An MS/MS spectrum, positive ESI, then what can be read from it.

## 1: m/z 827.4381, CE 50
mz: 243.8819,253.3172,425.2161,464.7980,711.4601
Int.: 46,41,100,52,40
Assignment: Ion formula probably C40H68NaO16+. tR 46 s.

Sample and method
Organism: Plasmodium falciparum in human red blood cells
Mass spectrometer: Thermo Orbitrap Exploris 240
Treatment: vehicle (DMSO)
Health: infected
Strain: PfD7-GFP
Time: 12 h
Material: red blood cells
Run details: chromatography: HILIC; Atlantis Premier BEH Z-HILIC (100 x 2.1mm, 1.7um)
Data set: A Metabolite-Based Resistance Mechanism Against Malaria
